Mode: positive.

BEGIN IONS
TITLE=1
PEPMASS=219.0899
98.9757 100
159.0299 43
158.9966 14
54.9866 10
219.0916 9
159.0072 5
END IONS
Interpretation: Reads as metal adduct ion. tR 11.4 min.

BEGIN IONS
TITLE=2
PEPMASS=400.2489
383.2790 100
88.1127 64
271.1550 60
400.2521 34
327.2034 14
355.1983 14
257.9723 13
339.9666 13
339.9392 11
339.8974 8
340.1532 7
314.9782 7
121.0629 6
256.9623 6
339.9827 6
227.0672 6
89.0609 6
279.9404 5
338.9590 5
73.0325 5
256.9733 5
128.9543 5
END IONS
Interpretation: Fragments with one fitting formula: 89.0609 C4H9O2+, 88.1127 C5H14N+. No confident formula. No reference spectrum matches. tR 12.4 min.

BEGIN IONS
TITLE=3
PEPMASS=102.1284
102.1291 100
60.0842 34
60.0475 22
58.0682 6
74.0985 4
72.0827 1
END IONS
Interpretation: Ion formula probably C6H16N+. tR 11.2 min.

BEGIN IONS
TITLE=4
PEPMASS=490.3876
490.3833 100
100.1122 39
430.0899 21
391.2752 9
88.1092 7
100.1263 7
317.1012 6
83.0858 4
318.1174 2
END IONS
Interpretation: Fragments with one fitting formula: 100.1122 C6H14N+, 83.0858 C6H11+. No confident formula. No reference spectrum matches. tR 11.6 min.

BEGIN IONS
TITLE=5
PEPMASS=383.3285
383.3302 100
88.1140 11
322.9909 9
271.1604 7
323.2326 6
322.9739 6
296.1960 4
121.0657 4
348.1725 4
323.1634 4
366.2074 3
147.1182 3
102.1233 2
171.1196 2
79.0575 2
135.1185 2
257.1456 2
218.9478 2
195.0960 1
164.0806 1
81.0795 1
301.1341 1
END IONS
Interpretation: Fragments with one fitting formula: 147.1182 C11H15+, 121.0657 C8H9O+. No confident formula. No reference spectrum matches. tR 11.3 min.

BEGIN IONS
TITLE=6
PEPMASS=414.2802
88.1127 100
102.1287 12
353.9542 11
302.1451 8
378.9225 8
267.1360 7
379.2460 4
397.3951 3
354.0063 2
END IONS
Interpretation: Fragments with one fitting formula: 102.1287 C6H16N+, 88.1127 C5H14N+. Tentative formulas, best first: C29H36NO+ 0.19. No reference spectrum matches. tR 11.6 min.

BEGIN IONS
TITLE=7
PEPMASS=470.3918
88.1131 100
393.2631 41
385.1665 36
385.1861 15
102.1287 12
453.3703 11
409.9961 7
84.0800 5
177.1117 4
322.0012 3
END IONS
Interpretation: Fragments with one fitting formula: 102.1287 C6H16N+, 88.1131 C5H14N+. No confident formula. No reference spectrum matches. tR 12.0 min.

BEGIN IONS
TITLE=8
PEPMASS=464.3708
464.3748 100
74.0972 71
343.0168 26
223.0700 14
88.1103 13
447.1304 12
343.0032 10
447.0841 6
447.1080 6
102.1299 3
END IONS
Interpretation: The ion is C28H50NO4+. This scan alone may not settle the call. tR 11.1 min.

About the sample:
Run type: pooled QC
Method: QTOF positive mode
Title: Metabolomics Workbench ST000777 - GNPS - Metabolic Adaptations to Chronic and Acute Exercise in Overweight Adults (ATX-Study) preliminary data
